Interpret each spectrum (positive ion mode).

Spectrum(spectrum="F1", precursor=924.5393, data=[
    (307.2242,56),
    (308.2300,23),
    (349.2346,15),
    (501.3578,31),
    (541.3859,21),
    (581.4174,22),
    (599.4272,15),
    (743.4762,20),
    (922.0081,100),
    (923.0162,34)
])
Unassigned. Retention 7.1 min.

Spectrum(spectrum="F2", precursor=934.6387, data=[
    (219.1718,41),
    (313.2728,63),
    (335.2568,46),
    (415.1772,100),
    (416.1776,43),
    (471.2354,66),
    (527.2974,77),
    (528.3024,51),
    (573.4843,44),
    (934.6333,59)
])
Assigned ions: 527.2974 C31H43O7+, 471.2354 C27H35O7+, 335.2568 C21H35O3+, 313.2728 C19H37O3+. Best ion formula, uncertain: C56H88NO10+. (p = 0.51). Retention 10.1 min.

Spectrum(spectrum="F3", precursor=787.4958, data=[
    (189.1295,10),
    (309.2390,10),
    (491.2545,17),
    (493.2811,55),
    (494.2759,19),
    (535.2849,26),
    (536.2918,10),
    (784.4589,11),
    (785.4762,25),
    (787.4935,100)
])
No annotation. Retention 8.4 min.

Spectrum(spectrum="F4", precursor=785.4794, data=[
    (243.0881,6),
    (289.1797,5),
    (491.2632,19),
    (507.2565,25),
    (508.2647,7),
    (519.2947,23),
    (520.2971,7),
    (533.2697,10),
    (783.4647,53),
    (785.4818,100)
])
No confident match or formula. Retention 8.1 min.

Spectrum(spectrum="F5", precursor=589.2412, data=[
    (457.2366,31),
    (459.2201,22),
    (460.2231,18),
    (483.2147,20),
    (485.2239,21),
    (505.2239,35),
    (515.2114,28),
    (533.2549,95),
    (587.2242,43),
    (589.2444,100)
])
Ion formula C35H33N4O5+; adduct and structure open. A better scan would help confirm this. Retention 8.2 min.

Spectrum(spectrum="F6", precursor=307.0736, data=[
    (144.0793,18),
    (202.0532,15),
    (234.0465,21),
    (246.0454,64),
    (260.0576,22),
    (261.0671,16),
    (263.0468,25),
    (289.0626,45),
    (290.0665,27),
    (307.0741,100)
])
Losses from the precursor: H2O to 289.0626, CH2O2 to 261.0671. Likely formula C14H14N2O4S ([M+H]+, ion C14H15N2O4S+). A better scan would help confirm this. (p = 0.77). Retention 2.9 min.

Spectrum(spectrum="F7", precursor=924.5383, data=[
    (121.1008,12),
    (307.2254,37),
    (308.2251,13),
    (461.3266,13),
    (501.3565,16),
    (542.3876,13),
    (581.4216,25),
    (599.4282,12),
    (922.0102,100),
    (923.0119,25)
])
Small ions: 121.1008 C9H13+. Retention 7.1 min.

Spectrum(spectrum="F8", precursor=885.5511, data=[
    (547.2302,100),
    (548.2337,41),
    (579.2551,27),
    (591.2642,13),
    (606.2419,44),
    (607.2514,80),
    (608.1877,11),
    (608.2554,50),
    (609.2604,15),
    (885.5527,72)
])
Likely formula C55H72N4O6 ([M+H]+, ion C55H73N4O6+). Likely class: Tetrapyrroles and derivatives. (p = 0.86). Retention 10.6 min.
Possible structures for C55H72N4O6 [M+H]+ (probability): C=CC1=C(C)C2=NC1=CC1=NC(=C(CC)C1=CO)C=c1[nH]c3c(c1C)C(=O)C(C(=O)OC)C=3C1=NC(=C2)C(C)C1CCC(=O)OCC=C(C)CCCC(C)CCCC(C)CCCC(C)C, p=0.30; C=CC1=C(C)C2=NC1=CC1=NC(=CC3=NC4=C(C5=NC(=C2)C(C)C5CCC(=O)OCC=C(C)CCCC(C)CCCC(C)CCCC(C)C)C(O)(C(=O)OC)C(=O)C4=C3C)C(CC)=C1C, p=0.07; C=CC1=C2C=C3N=C(C=c4[nH]c5c(c4C)C(=O)C(C(=O)OC)C=5C4=NC(=CC(=N2)C1=CO)C(C)C4CCC(=O)OCC=C(C)CCCC(C)CCCC(C)CCCC(C)C)C(CC)=C3C, p=0.04; other, p=0.59

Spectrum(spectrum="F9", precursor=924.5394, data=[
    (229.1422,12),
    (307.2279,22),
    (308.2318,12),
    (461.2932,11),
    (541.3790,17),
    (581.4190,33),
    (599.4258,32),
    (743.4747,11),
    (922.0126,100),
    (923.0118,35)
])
Unassigned. Retention 7.2 min.

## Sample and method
Sample origin: Alcyonacea (coral)
MS platform: maXis 4G
Preparation in this study: Extracts analysed on a maXis 4G Q-TOF mass spectrometer.
Sample metadata: material: coral extract; method: maXis 4G, LC-MS/MS
Title: SIO coral
